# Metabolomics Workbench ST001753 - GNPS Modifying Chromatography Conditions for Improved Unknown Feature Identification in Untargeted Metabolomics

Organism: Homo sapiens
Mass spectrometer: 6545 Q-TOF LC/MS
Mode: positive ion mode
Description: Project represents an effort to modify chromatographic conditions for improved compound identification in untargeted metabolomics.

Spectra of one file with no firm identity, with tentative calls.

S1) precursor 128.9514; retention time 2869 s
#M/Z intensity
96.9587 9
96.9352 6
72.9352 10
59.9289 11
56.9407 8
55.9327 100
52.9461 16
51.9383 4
Likely inorganic or metal-containing ion.

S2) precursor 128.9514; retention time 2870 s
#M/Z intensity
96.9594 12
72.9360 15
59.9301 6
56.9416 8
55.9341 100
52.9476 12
Likely inorganic or metal-containing ion.

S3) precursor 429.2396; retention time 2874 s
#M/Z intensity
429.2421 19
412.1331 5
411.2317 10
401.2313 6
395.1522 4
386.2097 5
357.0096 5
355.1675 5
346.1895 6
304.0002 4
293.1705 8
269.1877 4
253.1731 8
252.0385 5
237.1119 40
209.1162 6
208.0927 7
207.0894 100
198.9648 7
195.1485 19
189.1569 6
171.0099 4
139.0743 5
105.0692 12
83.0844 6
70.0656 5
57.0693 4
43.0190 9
Ion formula probably C25H29N6O+. Some main peaks are unassigned, so the spectrum may be mixed.

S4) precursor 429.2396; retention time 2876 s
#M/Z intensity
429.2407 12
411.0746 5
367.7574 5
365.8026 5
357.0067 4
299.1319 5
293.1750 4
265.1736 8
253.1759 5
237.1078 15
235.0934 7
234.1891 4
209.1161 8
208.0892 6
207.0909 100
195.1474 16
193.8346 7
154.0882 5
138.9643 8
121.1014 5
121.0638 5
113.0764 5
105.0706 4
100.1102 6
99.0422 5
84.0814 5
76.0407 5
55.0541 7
Ion formula probably C25H29N6O+.
Peaks: 55.0541 C4H7+; 84.0814 C5H10N+; 105.0706 C8H9+; 121.0638 C8H9O+; 121.1014 C9H13+; 195.1474 C9H17N5+•; 207.0909 C14H11N2+; 253.1759 C11H21N6O+; 293.1750 C18H21N4+; 429.2407 precursor

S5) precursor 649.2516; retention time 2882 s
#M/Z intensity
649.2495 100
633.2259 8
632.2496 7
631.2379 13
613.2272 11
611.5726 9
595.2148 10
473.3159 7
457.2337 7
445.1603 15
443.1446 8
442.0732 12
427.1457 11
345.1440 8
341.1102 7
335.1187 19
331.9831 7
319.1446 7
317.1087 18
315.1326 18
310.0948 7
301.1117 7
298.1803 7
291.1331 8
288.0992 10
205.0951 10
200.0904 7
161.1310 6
Mass differences fit H2O to 631.2379, 2 H2O to 613.2272. No confident formula. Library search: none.

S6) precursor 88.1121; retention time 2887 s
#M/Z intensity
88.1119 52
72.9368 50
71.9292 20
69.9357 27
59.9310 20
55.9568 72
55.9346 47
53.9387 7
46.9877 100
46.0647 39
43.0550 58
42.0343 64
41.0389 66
Ion C5H14N+, likely [M+H]+ of C5H13N; structure open. Some main peaks are unassigned, so the spectrum may be mixed.

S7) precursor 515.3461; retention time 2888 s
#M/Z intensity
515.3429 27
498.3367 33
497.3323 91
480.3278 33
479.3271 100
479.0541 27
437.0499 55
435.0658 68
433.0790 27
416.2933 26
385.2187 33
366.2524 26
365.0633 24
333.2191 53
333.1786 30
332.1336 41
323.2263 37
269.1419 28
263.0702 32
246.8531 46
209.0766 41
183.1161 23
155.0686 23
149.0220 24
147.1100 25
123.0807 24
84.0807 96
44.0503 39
Mass differences fit H2O to 497.3323. Fragments with one fitting formula: 84.0807 C5H10N+, 44.0503 C2H6N+. Possible markers: 84.0807 (lysine or pipecolate immonium). No confident formula. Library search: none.

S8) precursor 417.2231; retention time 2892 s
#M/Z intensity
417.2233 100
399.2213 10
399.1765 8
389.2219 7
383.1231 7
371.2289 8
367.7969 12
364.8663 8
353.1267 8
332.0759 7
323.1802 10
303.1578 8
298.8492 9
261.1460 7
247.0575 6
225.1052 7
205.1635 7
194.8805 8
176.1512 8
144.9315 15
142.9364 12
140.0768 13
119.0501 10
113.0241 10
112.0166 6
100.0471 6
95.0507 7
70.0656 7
Fragments with one fitting formula: 113.0241 C5H5O3+, 70.0656 C4H8N+. Possible markers: 70.0656 (proline immonium). No confident formula. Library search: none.

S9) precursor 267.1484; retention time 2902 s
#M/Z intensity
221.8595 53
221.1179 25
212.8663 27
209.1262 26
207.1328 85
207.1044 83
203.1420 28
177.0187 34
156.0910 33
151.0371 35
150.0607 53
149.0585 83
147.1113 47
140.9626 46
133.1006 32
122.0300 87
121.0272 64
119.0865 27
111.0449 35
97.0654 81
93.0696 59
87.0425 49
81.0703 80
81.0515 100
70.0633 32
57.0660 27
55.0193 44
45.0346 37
Fragments with one fitting formula: 133.1006 C10H13+, 119.0865 C9H11+, 97.0654 C6H9O+, 93.0696 C7H9+, 81.0703 C6H9+, 45.0346 C2H5O+. No confident formula. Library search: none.

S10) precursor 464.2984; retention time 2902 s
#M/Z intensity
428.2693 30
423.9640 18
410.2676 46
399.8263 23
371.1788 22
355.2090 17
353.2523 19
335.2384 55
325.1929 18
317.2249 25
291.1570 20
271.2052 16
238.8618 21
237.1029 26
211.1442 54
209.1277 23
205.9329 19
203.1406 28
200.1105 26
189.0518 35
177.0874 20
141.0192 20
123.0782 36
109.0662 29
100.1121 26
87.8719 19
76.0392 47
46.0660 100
Mass differences fit 3 H2O to 410.2676. Fragments with one fitting formula: 141.0192 C6H5O4+, 100.1121 C6H14N+, 76.0392 C2H6NO2+, 46.0660 C2H8N+. No confident formula. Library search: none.

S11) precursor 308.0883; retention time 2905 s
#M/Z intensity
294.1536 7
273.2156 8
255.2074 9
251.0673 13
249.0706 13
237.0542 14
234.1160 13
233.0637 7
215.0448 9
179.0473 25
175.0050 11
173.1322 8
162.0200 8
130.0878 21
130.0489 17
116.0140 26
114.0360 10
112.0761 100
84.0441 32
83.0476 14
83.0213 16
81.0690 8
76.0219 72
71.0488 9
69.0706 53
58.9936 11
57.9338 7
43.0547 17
Fragments with one fitting formula: 112.0761 C6H10NO+, 84.0441 C4H6NO+, 69.0706 C5H9+, 43.0547 C3H7+. Possible markers: 84.0441 (glutamate or glutamine fragment). No confident formula. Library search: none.

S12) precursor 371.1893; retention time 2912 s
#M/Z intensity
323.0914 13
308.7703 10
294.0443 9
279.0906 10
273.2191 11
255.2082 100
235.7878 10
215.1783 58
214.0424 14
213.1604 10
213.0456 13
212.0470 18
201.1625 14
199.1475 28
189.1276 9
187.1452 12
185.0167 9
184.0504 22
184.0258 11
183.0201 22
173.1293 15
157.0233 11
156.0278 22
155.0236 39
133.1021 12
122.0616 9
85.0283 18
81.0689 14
Ion formula probably C19H31O5S+. This ion alone may not settle the call. Some main peaks are unassigned, so the spectrum may be mixed.

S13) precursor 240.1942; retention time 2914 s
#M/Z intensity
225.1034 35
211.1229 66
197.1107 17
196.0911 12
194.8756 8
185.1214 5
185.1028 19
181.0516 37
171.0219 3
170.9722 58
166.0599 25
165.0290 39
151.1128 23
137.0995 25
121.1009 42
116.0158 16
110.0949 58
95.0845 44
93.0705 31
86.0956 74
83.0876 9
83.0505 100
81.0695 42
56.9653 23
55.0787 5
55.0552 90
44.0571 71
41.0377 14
Fragments with one fitting formula: 121.1009 C9H13+, 86.0956 C5H12N+, 81.0695 C6H9+, 41.0377 C3H5+. Possible markers: 86.0956 (leucine or isoleucine immonium). No confident formula. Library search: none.

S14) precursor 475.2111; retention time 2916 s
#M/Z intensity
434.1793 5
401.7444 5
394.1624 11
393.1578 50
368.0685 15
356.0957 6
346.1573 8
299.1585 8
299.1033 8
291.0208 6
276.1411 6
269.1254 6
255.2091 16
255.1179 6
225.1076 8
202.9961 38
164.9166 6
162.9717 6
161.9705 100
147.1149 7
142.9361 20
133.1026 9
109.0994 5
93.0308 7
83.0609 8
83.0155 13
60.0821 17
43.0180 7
Fragments with one fitting formula: 83.0609 C4H7N2+, 43.0180 C2H3O+. No confident formula. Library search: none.

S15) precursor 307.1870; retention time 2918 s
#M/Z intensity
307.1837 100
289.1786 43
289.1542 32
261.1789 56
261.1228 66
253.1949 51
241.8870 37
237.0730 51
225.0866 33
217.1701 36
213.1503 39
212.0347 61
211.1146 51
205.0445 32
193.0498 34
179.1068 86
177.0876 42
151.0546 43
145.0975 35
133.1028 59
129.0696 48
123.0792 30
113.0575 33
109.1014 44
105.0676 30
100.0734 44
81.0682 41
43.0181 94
Fragments with one fitting formula: 109.1014 C8H13+, 43.0181 C2H3O+. No confident formula. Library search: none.

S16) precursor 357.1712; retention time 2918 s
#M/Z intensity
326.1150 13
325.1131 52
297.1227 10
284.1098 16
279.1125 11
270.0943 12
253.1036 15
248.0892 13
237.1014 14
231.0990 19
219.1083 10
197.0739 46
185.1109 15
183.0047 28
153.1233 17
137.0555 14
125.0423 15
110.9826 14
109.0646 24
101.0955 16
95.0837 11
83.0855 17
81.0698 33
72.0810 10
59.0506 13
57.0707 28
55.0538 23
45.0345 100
Fragments with one fitting formula: 83.0855 C6H11+, 81.0698 C6H9+, 72.0810 C4H10N+, 57.0707 C4H9+, 55.0538 C4H7+, 45.0345 C2H5O+. No confident formula. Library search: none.

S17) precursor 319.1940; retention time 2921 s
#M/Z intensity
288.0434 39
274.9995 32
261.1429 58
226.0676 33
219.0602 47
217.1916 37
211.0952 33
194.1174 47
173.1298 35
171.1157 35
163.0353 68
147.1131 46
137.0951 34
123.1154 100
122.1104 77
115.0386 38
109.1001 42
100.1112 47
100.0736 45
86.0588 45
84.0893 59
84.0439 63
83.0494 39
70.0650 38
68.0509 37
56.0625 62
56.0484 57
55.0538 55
Fragments with one fitting formula: 115.0386 C5H7O3+, 100.1112 C6H14N+, 86.0588 C4H8NO+, 84.0439 C4H6NO+, 70.0650 C4H8N+, 56.0484 C3H6N+, 55.0538 C4H7+. Possible markers: 84.0439 (glutamate or glutamine fragment), 70.0650 (proline immonium). No confident formula. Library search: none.

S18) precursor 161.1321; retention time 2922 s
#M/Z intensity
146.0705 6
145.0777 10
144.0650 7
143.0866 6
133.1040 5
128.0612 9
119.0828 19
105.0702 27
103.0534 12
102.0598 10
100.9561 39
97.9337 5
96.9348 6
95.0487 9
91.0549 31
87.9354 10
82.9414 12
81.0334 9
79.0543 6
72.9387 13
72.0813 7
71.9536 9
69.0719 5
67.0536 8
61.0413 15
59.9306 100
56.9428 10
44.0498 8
Ion formula probably C12H17+. The call may need more than this one scan. Some main peaks are unassigned, so the spectrum may be mixed.

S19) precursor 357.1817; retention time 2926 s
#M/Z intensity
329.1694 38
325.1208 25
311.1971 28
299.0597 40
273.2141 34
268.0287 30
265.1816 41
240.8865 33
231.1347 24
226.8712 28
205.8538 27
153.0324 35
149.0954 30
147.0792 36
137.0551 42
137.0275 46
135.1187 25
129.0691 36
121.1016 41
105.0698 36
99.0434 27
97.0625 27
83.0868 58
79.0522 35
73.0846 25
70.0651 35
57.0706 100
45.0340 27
Fragments with one fitting formula: 121.1016 C9H13+, 105.0698 C8H9+, 70.0651 C4H8N+, 57.0706 C4H9+, 45.0340 C2H5O+. Possible markers: 70.0651 (proline immonium). No confident formula. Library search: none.
